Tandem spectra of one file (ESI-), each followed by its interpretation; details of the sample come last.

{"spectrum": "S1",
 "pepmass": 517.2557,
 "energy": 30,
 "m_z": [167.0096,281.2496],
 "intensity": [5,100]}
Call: Ion formula C23H43NaO9P-; adduct and structure open. Another ion of the same compound would help confirm this. Elutes at 528 s.

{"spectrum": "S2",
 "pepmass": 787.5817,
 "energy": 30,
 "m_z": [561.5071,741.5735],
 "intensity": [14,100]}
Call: Best ion formula, uncertain: C43H80NO11-. What was isolated is the M+1 isotope of that ion. Estimated probability 0.89. Elutes at 529 s.

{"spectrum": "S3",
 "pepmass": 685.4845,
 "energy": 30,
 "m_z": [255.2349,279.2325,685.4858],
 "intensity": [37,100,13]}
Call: Ion C38H70O8P-, likely [M-H]- of C38H71O8P; structure open. Estimated probability 0.98. Elutes at 529 s.
Peak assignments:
685.4858 C38H70O8P- (precursor)
279.2325 C18H31O2-
Structure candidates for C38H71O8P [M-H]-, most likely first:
30% CCCCCC=CCC=CCCCCCCCC(=O)OC(COC(=O)CCCCCCCCCCCCCCC)COP(=O)(O)OC
4% CCCCCC=CCC=CCCCCCCCC(=O)OCC(COP(=O)(O)OC)OC(=O)CCCCCCCCCCCCCCC (in silico)
66% other

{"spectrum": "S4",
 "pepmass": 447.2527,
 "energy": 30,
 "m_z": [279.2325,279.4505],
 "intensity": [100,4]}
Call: Best ion formula, uncertain: C22H40O7P-. A better scan would help confirm this. Estimated probability 0.79. Elutes at 529 s.
Peak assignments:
279.2325 C18H31O2- (loss of C4H9O5P)
Structure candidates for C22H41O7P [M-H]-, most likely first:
30% CCCCCC=CCC=CCCCCCCCC(=O)OCC(O)COP(=O)(O)OC
70% other

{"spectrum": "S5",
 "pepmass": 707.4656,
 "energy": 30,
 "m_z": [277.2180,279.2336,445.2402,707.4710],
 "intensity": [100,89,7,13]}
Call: Likely the lipid PA 35:2 (C38H71O8P, [M+Na-2H]-). Another ion of the same compound would help confirm this. Estimated probability 0.88. Elutes at 529 s.
Peak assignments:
279.2336 C18H31O2-
277.2180 C18H29O2-

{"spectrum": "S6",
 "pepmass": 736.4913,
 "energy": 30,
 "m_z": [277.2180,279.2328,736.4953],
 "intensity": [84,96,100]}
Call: Ion C41H71NO8P-, likely [M-H]- of C41H72NO8P; structure open. Estimated probability 1.00. Elutes at 531 s.
Peak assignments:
736.4953 C41H71NO8P- (precursor)
279.2328 C18H31O2-
277.2180 C18H29O2-

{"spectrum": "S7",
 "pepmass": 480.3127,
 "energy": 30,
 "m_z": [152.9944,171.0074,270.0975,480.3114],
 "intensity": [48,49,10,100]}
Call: Best ion formula, uncertain: C23H47NO7P-. A better scan would help confirm this. Elutes at 532 s.

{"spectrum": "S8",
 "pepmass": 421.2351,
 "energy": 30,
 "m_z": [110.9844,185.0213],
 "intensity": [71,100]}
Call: Ion C20H38O7P-, likely [M-H]- of C20H39O7P; structure open. Likely class: Glycerophospholipids. Estimated probability 0.83. Elutes at 534 s.
Peak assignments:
185.0213 C4H10O6P-
110.9844 CH4O4P-
Structure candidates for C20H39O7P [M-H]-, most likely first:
14% CCCCCCC=CCCCCCCCC(=O)OCC(O)COP(=O)(O)OC (in silico)
86% other

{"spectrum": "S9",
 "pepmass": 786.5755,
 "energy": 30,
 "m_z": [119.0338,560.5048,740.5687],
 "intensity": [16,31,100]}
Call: Ion formula C43H80NO11-; adduct and structure open. Likely class: Sphingolipids. Estimated probability 1.00. Elutes at 534 s.
Peak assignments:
740.5687 C42H78NO9- (loss of CH2O2)
560.5048 C36H66NO3-
119.0338 C4H7O4-

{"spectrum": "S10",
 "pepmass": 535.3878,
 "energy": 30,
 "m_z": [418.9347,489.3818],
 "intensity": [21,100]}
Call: Best ion formula, uncertain: C28H55O9-. A better scan would help confirm this. Elutes at 535 s.

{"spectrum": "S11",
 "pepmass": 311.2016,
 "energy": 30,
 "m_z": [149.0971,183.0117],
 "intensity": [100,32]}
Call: Ion C21H27O2-, likely [M-H]- of C21H28O2; structure open. Estimated probability 0.78. Elutes at 536 s.
Peak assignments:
149.0971 C10H13O- (loss of C11H14O)
Structure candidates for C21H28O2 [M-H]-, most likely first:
10% 2-[(3,5-diethyl-2-hydroxyphenyl)methyl]-4,6-diethylphenol, CCc1cc(CC)c(O)c(Cc2cc(CC)cc(CC)c2O)c1
7% Cc1cc(Cc2cc(C)c(C(C)C)cc2O)c(O)cc1C(C)C
6% 2-tert-butyl-6-[(3-tert-butyl-2-hydroxyphenyl)methyl]phenol, CC(C)(C)c1cccc(Cc2cccc(C(C)(C)C)c2O)c1O
6% 4-tert-butyl-2-[(5-tert-butyl-2-hydroxyphenyl)methyl]phenol, CC(C)(C)c1ccc(O)c(Cc2cc(C(C)(C)C)ccc2O)c1
71% other

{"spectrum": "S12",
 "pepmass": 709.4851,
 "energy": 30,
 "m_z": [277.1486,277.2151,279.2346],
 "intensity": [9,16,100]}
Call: Ion formula C40H70O8P-; adduct and structure open. A better scan would help confirm this. Elutes at 536 s.

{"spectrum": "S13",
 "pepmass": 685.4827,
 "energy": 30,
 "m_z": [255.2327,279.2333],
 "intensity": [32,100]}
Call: Ion C38H70O8P-, likely [M-H]- of C38H71O8P; structure open. Estimated probability 0.98. Elutes at 540 s.
Peak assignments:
279.2333 C18H31O2-
255.2327 C16H31O2-
Structure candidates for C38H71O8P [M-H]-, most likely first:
30% CCCCCC=CCC=CCCCCCCCC(=O)OC(COC(=O)CCCCCCCCCCCCCCC)COP(=O)(O)OC
4% CCCCCC=CCC=CCCCCCCCC(=O)OCC(COP(=O)(O)OC)OC(=O)CCCCCCCCCCCCCCC (in silico)
66% other

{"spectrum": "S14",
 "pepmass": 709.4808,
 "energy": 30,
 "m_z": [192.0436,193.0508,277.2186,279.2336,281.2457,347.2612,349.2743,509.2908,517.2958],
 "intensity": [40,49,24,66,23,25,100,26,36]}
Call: Ion C40H70O8P-, likely [M-H]- of C40H71O8P; structure open. A better scan would help confirm this. Estimated probability 0.93. The spectrum may be mixed. Elutes at 540 s.
Peak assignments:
349.2743 C22H37O3-
279.2336 C18H31O2-
193.0508 C10H9O4-
Structure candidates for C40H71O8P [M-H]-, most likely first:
23% CCC=CCC=CCC=CCCCCCCCC(=O)OC(COC(=O)CCCCCCCC=CCCCCCCCC)COP(=O)(O)OC
6% CCC=CCC=CCC=CCCCCCCCCCC(=O)OC(COC(=O)CCCCCCCC=CCCCCCC)COP(=O)(O)OC
6% CCCCC=CCC=CCCCCCCCC(=O)OCC(COP(=O)(O)OCC)OC(=O)CCCCCCCC=CCC=CCCCCC
4% CCCC=CCC=CCCCCCCCC(=O)OCC(COP(=O)(O)OCCC)OC(=O)CCCCCCCC=CCC=CCCCCC
61% other

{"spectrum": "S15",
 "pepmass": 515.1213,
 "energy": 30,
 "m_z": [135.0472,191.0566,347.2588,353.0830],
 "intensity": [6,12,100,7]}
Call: Best ion formula, uncertain: C25H23O12-. Much of the strong signal is not assigned to this ion. The spectrum may be mixed. Elutes at 541 s.

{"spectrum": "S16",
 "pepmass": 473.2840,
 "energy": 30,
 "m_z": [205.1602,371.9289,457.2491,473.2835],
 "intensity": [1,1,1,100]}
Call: Ion C28H42O4P-, likely [M-H]- of C28H43O4P; structure open. A better scan would help confirm this. Estimated probability 0.92. Elutes at 542 s.
Peak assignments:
473.2835 C28H42O4P- (precursor)
457.2491 C27H38O4P- (loss of CH4)
205.1602 C14H21O-
Structure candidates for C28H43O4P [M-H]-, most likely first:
39% bis(2,4-ditert-butylphenyl) hydrogen phosphate, CC(C)(C)c1ccc(OP(=O)(O)Oc2ccc(C(C)(C)C)cc2C(C)(C)C)c(C(C)(C)C)c1
10% bis(3,5-ditert-butyl-4-hydroxyphenyl)phosphinic acid, CC(C)(C)c1cc(P(=O)(O)c2cc(C(C)(C)C)c(O)c(C(C)(C)C)c2)cc(C(C)(C)C)c1O
4% bis(3,5-ditert-butylphenyl) hydrogen phosphate, CC(C)(C)c1cc(OP(=O)(O)Oc2cc(C(C)(C)C)cc(C(C)(C)C)c2)cc(C(C)(C)C)c1
47% other

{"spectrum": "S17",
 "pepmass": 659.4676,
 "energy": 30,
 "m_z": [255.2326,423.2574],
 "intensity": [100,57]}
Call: Tentatively CCCCCCC=CCCCCCCCC(=O)OC(COC(=O)CCCCCCCCCCCCCCC)COP(=O)(O)OC or a related isomer (C36H69O8P, [M-H]-). Estimated probability 0.54. Elutes at 544 s.
Peak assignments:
255.2326 C16H31O2-
Structure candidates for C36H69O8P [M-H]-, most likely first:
54% CCCCCCC=CCCCCCCCC(=O)OC(COC(=O)CCCCCCCCCCCCCCC)COP(=O)(O)OC
46% other

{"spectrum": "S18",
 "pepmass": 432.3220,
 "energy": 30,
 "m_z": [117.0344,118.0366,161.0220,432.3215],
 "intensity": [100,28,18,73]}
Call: Ion C27H43O4-, likely [M-H]- of C27H44O4; structure open. What was isolated is the M+1 isotope of that ion. Estimated probability 0.82. Elutes at 546 s.

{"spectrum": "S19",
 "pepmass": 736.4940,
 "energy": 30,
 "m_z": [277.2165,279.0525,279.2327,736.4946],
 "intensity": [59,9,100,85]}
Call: Ion C41H71NO8P-, likely [M-H]- of C41H72NO8P; structure open. A better scan would help confirm this. Estimated probability 0.76. Elutes at 547 s.
Peak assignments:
736.4946 C41H71NO8P- (precursor)
279.2327 C18H31O2-
277.2165 C18H29O2-

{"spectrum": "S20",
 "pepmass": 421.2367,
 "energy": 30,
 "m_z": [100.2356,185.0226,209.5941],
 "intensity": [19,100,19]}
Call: Ion C20H38O7P-, likely [M-H]- of C20H39O7P; structure open. A better scan would help confirm this. Estimated probability 0.78. Elutes at 548 s.
Peak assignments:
185.0226 C4H10O6P-
Structure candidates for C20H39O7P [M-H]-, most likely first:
10% CCCCCCC=CCCCCCCCC(=O)OCC(O)COP(=O)(O)OC (in silico)
90% other

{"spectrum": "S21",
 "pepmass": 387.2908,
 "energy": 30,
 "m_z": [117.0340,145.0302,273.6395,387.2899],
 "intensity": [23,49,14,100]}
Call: Ion C25H39O3-, likely [M-H]- of C25H40O3; structure open. A better scan would help confirm this. Estimated probability 0.88. Elutes at 549 s.
Peak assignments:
387.2899 C25H39O3- (precursor)
145.0302 C9H5O2-
117.0340 C8H5O-
Structure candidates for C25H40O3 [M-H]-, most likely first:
20% Hexadecyl 3-(4-hydroxyphenyl)prop-2-enoate, CCCCCCCCCCCCCCCCOC(=O)C=Cc1ccc(O)cc1
80% other

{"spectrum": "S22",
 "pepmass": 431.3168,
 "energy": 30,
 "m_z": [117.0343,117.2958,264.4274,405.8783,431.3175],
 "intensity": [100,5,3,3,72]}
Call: Ion C27H43O4-, likely [M-H]- of C27H44O4; structure open. A better scan would help confirm this. Estimated probability 0.92. Elutes at 549 s.
Peak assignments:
431.3175 C27H43O4- (precursor)
117.0343 C8H5O-

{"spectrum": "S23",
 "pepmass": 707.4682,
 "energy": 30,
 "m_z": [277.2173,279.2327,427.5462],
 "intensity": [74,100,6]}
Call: Ion C40H68O8P-, likely [M-H]- of C40H69O8P; structure open. Estimated probability 0.99. Elutes at 550 s.
Peak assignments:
279.2327 C18H31O2-
277.2173 C18H29O2-
Structure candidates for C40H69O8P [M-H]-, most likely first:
16% CCCCCC=CCC=CCC=CCCCCC(=O)OCC(COP(=O)(O)OC)OC(=O)CCCCCCCC=CCC=CCCCCC (in silico)
84% other

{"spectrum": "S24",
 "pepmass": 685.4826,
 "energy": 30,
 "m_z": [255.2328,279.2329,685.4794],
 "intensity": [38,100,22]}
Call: Ion C38H70O8P-, likely [M-H]- of C38H71O8P; structure open. Estimated probability 0.98. Elutes at 551 s.
Peak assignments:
685.4794 C38H70O8P- (precursor)
279.2329 C18H31O2-
255.2328 C16H31O2-
Structure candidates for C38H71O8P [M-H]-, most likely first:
30% CCCCCC=CCC=CCCCCCCCC(=O)OC(COC(=O)CCCCCCCCCCCCCCC)COP(=O)(O)OC
4% CCCCCC=CCC=CCCCCCCCC(=O)OCC(COP(=O)(O)OC)OC(=O)CCCCCCCCCCCCCCC (in silico)
66% other

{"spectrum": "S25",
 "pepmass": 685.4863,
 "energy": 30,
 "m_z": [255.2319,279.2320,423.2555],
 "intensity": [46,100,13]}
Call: [M-H]- of C38H71O8P: CCCCCC=CCC=CCCCCCCCC(=O)OC(COC(=O)CCCCCCCCCCCCCCC)COP(=O)(O)OC, or an isomer much like it. Estimated probability 0.96. Elutes at 552 s.
Peak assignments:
279.2320 C18H31O2-
255.2319 C16H31O2-
Structure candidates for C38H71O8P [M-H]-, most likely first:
16% CCCCCC=CCC=CCCCCCCCC(=O)OC(COC(=O)CCCCCCCCCCCCCCC)COP(=O)(O)OC
5% CCCCCCCC=CCCCCCCCC(=O)OCC(COP(=O)(O)OC)OC(=O)CCCCCCCC=CCCCCCCC
4% CCCCCCC=CCC=CCCCCCCCC(=O)OC(COC(=O)CCCCCCCCCCCCCC)COP(=O)(O)OC
3% CCCCCC=CCC=CCCCCCCCC(=O)OCC(COP(=O)(O)OC)OC(=O)CCCCCCCCCCCCCCC (in silico)
72% other

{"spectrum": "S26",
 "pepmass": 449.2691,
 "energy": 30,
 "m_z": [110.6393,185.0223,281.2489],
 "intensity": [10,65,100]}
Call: Ion C22H42O7P-, likely [M-H]- of C22H43O7P; structure open. Likely class: Glycerophospholipids. A better scan would help confirm this. Estimated probability 0.93. Elutes at 553 s.
Peak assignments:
281.2489 C18H33O2- (loss of C4H9O5P)
185.0223 C4H10O6P-
Structure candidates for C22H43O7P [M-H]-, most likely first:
43% CCCCCCCCC=CCCCCCCCC(=O)OCC(O)COP(=O)(O)OC
15% CCCCCCCCC=CCCCCCCCC(=O)OC(CO)COP(=O)(O)OC
4% (2-methoxy-3-phosphonooxypropyl) (Z)-octadec-9-enoate, CCCCCCCCC=CCCCCCCCC(=O)OCC(COP(=O)(O)O)OC
38% other

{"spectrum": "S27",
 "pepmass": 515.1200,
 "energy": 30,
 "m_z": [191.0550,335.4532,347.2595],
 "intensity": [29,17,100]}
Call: Ion formula C25H23O12-; adduct and structure open. Much of the strong signal is not assigned to this ion. Elutes at 553 s.

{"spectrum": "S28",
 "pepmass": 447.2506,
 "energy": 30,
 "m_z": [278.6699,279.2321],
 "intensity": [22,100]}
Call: Best ion formula, uncertain: C22H40O7P-. Possibly formed in the source. Estimated probability 0.55. Elutes at 554 s.
Peak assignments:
279.2321 C18H31O2- (loss of C4H9O5P)

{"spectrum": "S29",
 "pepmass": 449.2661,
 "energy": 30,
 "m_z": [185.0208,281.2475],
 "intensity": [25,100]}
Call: Tentatively CCCCCCCCC=CCCCCCCCC(=O)OCC(O)COP(=O)(O)OC or a related isomer (C22H43O7P, [M-H]-). Estimated probability 0.51. Elutes at 555 s.
Peak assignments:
281.2475 C18H33O2- (loss of C4H9O5P)
185.0208 C4H10O6P-
Structure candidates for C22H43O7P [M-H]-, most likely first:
28% CCCCCCCCC=CCCCCCCCC(=O)OCC(O)COP(=O)(O)OC
19% CCCCCCCCC=CCCCCCCCC(=O)OC(CO)COP(=O)(O)OC
4% (2-methoxy-3-phosphonooxypropyl) (Z)-octadec-9-enoate, CCCCCCCCC=CCCCCCCCC(=O)OCC(COP(=O)(O)O)OC
49% other

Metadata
Organism or sample type: Ipomoea batatas
Acquired on: Shimadzu LCMS-9030
Run details: extract: 80% methanol; method: reversed-phase C18, negative mode, Shimadzu LCMS-9030 qTOF; material: leaves; strain: Blesbok; number: 2
Project: Metabolomic profiles of sweet potato (Ipomoea batatas) cultivars: Insights into biochemical differences
